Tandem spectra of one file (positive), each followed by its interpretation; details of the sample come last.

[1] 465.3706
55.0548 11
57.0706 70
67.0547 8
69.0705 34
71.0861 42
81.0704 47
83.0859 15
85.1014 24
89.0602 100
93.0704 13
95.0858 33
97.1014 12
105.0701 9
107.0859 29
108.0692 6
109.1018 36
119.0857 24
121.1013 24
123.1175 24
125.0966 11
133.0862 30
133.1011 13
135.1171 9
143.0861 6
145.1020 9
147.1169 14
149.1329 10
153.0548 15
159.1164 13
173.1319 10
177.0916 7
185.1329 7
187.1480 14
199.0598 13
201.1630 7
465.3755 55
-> Fragments with one fitting formula: 153.0548 C8H9O3+, 149.1329 C11H17+, 147.1169 C11H15+, 145.1020 C11H13+, 143.0861 C11H11+, 135.1171 C10H15+, 133.1011 C10H13+, 133.0862 C6H13O3+, 125.0966 C8H13O+, 123.1175 C9H15+, 119.0857 C9H11+, 109.1018 C8H13+, 107.0859 C8H11+, 105.0701 C8H9+, 97.1014 C7H13+, 95.0858 C7H11+, 93.0704 C7H9+, 89.0602 C4H9O2+, 85.1014 C6H13+, 83.0859 C6H11+, 81.0704 C6H9+, 71.0861 C5H11+, 69.0705 C5H9+, 67.0547 C5H7+, 55.0548 C4H7+. Commonly read as 133.0862 (polyethylene glycol unit), 89.0602 (polyethylene glycol unit), though other structures fit. Elutes at 8.3 min.

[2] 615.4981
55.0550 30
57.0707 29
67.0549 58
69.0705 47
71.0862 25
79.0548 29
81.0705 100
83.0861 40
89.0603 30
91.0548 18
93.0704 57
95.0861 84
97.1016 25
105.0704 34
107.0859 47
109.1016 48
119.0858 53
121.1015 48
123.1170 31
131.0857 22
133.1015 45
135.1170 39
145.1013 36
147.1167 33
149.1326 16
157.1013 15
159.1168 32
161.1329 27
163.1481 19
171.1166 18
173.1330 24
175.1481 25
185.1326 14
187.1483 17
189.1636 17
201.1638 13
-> Fragments with one fitting formula: 173.1330 C13H17+, 171.1166 C13H15+, 163.1481 C12H19+, 161.1329 C12H17+, 159.1168 C12H15+, 157.1013 C12H13+, 149.1326 C11H17+, 147.1167 C11H15+, 145.1013 C11H13+, 135.1170 C10H15+, 133.1015 C10H13+, 131.0857 C10H11+, 123.1170 C9H15+, 119.0858 C9H11+, 109.1016 C8H13+, 107.0859 C8H11+, 105.0704 C8H9+, 97.1016 C7H13+, 95.0861 C7H11+, 93.0704 C7H9+, 91.0548 C7H7+, 89.0603 C4H9O2+, 83.0861 C6H11+, 81.0705 C6H9+, 79.0548 C6H7+, 71.0862 C5H11+, 69.0705 C5H9+. Commonly read as 91.0548 (benzyl or tropylium), 89.0603 (polyethylene glycol unit), though other structures fit. Elutes at 8.1 min.

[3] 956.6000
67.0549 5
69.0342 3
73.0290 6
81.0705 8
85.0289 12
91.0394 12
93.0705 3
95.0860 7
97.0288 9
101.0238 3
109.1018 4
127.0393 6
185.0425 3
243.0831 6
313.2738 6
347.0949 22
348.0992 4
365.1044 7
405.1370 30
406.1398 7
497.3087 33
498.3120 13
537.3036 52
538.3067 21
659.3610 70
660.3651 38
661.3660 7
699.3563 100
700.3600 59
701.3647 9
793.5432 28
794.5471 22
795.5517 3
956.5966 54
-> Fragments with one fitting formula: 127.0393 C6H7O3+, 97.0288 C5H5O2+, 95.0860 C7H11+, 91.0394 C3H7O3+, 85.0289 C4H5O2+, 81.0705 C6H9+, 73.0290 C3H5O2+, 67.0549 C5H7+. Elutes at 8.4 min.

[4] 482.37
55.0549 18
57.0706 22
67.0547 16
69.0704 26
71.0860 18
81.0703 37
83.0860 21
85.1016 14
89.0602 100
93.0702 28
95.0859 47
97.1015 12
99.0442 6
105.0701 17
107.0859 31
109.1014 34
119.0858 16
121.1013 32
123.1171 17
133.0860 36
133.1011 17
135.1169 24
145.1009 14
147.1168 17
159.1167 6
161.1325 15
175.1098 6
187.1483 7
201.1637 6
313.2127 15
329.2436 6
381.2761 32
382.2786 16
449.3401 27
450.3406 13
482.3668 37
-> Fragments with one fitting formula: 161.1325 C12H17+, 159.1167 C12H15+, 147.1168 C11H15+, 145.1009 C11H13+, 135.1169 C10H15+, 133.1011 C10H13+, 133.0860 C6H13O3+, 123.1171 C9H15+, 119.0858 C9H11+, 109.1014 C8H13+, 107.0859 C8H11+, 105.0701 C8H9+, 99.0442 C5H7O2+, 97.1015 C7H13+, 95.0859 C7H11+, 93.0702 C7H9+, 89.0602 C4H9O2+, 85.1016 C6H13+, 83.0860 C6H11+, 81.0703 C6H9+, 71.0860 C5H11+, 69.0704 C5H9+, 67.0547 C5H7+. Commonly read as 133.0860 (polyethylene glycol unit), 89.0602 (polyethylene glycol unit), though other structures fit. Elutes at 8.0 min.

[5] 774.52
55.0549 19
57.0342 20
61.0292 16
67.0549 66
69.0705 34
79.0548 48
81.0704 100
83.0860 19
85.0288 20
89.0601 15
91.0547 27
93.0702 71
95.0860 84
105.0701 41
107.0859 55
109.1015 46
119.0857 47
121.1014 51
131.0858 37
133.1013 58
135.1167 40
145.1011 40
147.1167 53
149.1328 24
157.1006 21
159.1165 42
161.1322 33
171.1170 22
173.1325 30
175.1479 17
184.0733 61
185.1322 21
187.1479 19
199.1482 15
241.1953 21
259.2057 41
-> Fragments with one fitting formula: 173.1325 C13H17+, 171.1170 C13H15+, 149.1328 C11H17+, 147.1167 C11H15+, 145.1011 C11H13+, 135.1167 C10H15+, 133.1013 C10H13+, 131.0858 C10H11+, 119.0857 C9H11+, 109.1015 C8H13+, 107.0859 C8H11+, 105.0701 C8H9+, 95.0860 C7H11+, 93.0702 C7H9+, 91.0547 C7H7+, 89.0601 C4H9O2+, 85.0288 C4H5O2+, 83.0860 C6H11+, 81.0704 C6H9+, 79.0548 C6H7+, 69.0705 C5H9+, 67.0549 C5H7+. Commonly read as 91.0547 (benzyl or tropylium), 89.0601 (polyethylene glycol unit), though other structures fit. Elutes at 7.9 min.

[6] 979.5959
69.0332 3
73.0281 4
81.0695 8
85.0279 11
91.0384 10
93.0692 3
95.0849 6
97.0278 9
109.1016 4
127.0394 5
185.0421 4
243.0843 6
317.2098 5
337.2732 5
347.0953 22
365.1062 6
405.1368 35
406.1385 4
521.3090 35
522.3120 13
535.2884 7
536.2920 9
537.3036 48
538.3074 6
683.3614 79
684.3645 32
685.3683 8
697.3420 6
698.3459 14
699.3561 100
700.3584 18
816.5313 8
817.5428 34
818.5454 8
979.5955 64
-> Fragments with one fitting formula: 127.0394 C6H7O3+. Elutes at 8.1 min.

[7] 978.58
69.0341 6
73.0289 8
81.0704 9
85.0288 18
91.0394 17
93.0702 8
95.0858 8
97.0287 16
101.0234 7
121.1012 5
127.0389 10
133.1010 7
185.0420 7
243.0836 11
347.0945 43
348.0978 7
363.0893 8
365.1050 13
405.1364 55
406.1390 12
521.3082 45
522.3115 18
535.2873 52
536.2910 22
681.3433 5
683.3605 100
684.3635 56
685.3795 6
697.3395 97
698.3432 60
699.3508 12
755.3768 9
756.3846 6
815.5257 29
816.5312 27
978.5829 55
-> Best ion formula, uncertain: C51H86NaO16+. The selected precursor is its M+1 isotope peak. Estimated probability 0.57. Elutes at 7.8 min.

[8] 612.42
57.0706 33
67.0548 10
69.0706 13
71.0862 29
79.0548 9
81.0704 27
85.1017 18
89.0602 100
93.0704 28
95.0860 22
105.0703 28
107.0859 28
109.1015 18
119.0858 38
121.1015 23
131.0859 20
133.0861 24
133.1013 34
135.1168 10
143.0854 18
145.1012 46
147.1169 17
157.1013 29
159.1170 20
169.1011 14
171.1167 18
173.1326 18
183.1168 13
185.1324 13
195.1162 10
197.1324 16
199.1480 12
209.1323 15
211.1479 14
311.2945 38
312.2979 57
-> Fragments with one fitting formula: 173.1326 C13H17+, 171.1167 C13H15+, 169.1011 C13H13+, 159.1170 C12H15+, 157.1013 C12H13+, 147.1169 C11H15+, 145.1012 C11H13+, 143.0854 C11H11+, 135.1168 C10H15+, 133.1013 C10H13+, 133.0861 C6H13O3+, 131.0859 C10H11+, 119.0858 C9H11+, 109.1015 C8H13+, 107.0859 C8H11+, 105.0703 C8H9+, 95.0860 C7H11+, 93.0704 C7H9+, 89.0602 C4H9O2+, 85.1017 C6H13+, 81.0704 C6H9+, 79.0548 C6H7+, 71.0862 C5H11+, 67.0548 C5H7+. Commonly read as 133.0861 (polyethylene glycol unit), 89.0602 (polyethylene glycol unit), though other structures fit. Elutes at 8.4 min.

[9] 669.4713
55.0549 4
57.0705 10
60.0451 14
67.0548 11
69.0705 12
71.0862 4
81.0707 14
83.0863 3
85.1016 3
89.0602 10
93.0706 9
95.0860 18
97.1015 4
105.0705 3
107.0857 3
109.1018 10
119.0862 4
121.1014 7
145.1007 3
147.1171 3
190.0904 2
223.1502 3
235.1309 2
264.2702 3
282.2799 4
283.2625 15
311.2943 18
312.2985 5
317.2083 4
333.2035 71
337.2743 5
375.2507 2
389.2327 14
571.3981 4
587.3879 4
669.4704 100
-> Fragments with one fitting formula: 119.0862 C9H11+, 109.1018 C8H13+, 97.1015 C7H13+, 95.0860 C7H11+, 93.0706 C7H9+, 89.0602 C4H9O2+, 71.0862 C5H11+, 69.0705 C5H9+, 67.0548 C5H7+, 57.0705 C4H9+. Elutes at 8.4 min.

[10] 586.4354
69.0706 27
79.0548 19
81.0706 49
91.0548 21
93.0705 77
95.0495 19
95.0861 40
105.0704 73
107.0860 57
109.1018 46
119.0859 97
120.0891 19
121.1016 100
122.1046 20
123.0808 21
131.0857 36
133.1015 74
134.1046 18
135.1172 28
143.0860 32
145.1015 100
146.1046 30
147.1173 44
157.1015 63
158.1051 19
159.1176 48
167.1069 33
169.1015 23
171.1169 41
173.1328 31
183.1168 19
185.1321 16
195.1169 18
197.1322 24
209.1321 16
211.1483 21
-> Tentatively Antheraxanthin, CC(C=CC=C(C)C=CC1=C(C)CC(O)CC1(C)C)=CC=CC=C(C)C=CC=C(C)C=CC12OC1(C)CC(O)CC2(C)C or a related isomer (C40H56O3, [M+H]+). The selected precursor is its M+1 isotope peak. Estimated probability 0.58. Elutes at 8.4 min.

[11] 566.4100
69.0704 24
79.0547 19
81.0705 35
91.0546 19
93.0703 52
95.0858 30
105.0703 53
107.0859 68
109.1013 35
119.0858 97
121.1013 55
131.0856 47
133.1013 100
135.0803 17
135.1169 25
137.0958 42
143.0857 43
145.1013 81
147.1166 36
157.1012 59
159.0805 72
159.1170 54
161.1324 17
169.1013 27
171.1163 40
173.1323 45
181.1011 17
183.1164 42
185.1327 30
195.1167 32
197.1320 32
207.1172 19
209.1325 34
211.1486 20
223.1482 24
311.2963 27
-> Fragments with one fitting formula: 173.1323 C13H17+, 169.1013 C13H13+, 161.1324 C12H17+, 159.1170 C12H15+, 157.1012 C12H13+, 147.1166 C11H15+, 145.1013 C11H13+, 143.0857 C11H11+, 135.1169 C10H15+, 135.0803 C9H11O+, 133.1013 C10H13+, 131.0856 C10H11+, 119.0858 C9H11+, 109.1013 C8H13+, 107.0859 C8H11+, 105.0703 C8H9+, 95.0858 C7H11+, 93.0703 C7H9+, 91.0546 C7H7+, 81.0705 C6H9+, 79.0547 C6H7+, 69.0704 C5H9+. Commonly read as 91.0546 (benzyl or tropylium), though other structures fit. Elutes at 8.1 min.

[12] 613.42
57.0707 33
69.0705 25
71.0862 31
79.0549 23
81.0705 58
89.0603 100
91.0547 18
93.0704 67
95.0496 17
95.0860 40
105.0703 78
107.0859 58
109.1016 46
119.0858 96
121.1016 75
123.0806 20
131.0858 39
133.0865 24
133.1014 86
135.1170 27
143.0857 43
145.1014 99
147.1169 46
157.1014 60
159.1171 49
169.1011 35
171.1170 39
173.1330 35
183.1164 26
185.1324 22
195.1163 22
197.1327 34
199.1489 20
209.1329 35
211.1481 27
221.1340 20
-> Fragments with one fitting formula: 173.1330 C13H17+, 171.1170 C13H15+, 169.1011 C13H13+, 159.1171 C12H15+, 157.1014 C12H13+, 147.1169 C11H15+, 145.1014 C11H13+, 143.0857 C11H11+, 135.1170 C10H15+, 133.1014 C10H13+, 133.0865 C6H13O3+, 131.0858 C10H11+, 123.0806 C8H11O+, 119.0858 C9H11+, 109.1016 C8H13+, 107.0859 C8H11+, 105.0703 C8H9+, 95.0860 C7H11+, 95.0496 C6H7O+, 93.0704 C7H9+, 91.0547 C7H7+, 89.0603 C4H9O2+, 81.0705 C6H9+, 79.0549 C6H7+, 71.0862 C5H11+, 69.0705 C5H9+. Commonly read as 133.0865 (polyethylene glycol unit), 91.0547 (benzyl or tropylium), 89.0603 (polyethylene glycol unit), though other structures fit. Elutes at 8.4 min.

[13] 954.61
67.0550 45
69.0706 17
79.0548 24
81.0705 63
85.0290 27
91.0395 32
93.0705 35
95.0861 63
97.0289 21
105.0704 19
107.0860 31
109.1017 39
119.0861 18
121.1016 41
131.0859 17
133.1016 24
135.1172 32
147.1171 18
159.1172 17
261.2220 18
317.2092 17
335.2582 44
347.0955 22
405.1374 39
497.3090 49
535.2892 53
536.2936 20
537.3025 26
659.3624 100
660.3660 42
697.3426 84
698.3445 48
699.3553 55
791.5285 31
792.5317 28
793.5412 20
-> Fragments with one fitting formula: 159.1172 C12H15+, 147.1171 C11H15+, 135.1172 C10H15+, 133.1016 C10H13+, 131.0859 C10H11+, 119.0861 C9H11+, 109.1017 C8H13+, 107.0860 C8H11+, 105.0704 C8H9+, 97.0289 C5H5O2+, 95.0861 C7H11+, 93.0705 C7H9+, 91.0395 C3H7O3+, 85.0290 C4H5O2+, 81.0705 C6H9+, 79.0548 C6H7+, 69.0706 C5H9+. Elutes at 8.5 min.

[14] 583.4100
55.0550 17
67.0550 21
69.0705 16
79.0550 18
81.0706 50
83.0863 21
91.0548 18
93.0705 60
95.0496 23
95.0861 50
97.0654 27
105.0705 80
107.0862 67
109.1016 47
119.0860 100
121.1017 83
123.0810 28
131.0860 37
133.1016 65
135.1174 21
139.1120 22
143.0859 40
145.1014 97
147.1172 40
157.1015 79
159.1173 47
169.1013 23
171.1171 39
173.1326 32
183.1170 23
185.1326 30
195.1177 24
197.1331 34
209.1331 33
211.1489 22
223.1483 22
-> Fragments with one fitting formula: 173.1326 C13H17+, 171.1171 C13H15+, 169.1013 C13H13+, 159.1173 C12H15+, 157.1015 C12H13+, 147.1172 C11H15+, 145.1014 C11H13+, 143.0859 C11H11+, 139.1120 C9H15O+, 135.1174 C10H15+, 133.1016 C10H13+, 131.0860 C10H11+, 123.0810 C8H11O+, 119.0860 C9H11+, 109.1016 C8H13+, 107.0862 C8H11+, 105.0705 C8H9+, 97.0654 C6H9O+, 95.0861 C7H11+, 95.0496 C6H7O+, 93.0705 C7H9+, 91.0548 C7H7+, 69.0705 C5H9+. Commonly read as 91.0548 (benzyl or tropylium), though other structures fit. Elutes at 8.0 min.

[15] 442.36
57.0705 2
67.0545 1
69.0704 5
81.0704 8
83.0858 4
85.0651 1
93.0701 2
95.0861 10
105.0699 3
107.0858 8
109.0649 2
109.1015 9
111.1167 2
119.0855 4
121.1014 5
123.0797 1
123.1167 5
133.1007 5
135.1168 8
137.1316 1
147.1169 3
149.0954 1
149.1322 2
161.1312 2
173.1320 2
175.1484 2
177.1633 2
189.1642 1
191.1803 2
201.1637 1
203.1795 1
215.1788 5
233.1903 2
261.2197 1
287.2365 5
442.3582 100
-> Fragments with one fitting formula: 147.1169 C11H15+, 135.1168 C10H15+, 123.1167 C9H15+, 119.0855 C9H11+, 111.1167 C8H15+, 109.1015 C8H13+, 109.0649 C7H9O+, 107.0858 C8H11+, 105.0699 C8H9+, 95.0861 C7H11+, 93.0701 C7H9+, 85.0651 C5H9O+, 83.0858 C6H11+, 81.0704 C6H9+, 69.0704 C5H9+, 67.0545 C5H7+, 57.0705 C4H9+. Elutes at 8.2 min.

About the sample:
Species: Euphorbiaceae
Instrument: Q-Exactive Plus
Preparation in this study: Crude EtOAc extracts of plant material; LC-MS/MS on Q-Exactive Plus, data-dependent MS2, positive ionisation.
Extract: ethyl acetate
Setting: New Caledonia
Method: Q-Exactive Plus, ddMS2, positive mode
Material: plant crude extract
Title: New Caledonian Euphorbiaceae part2
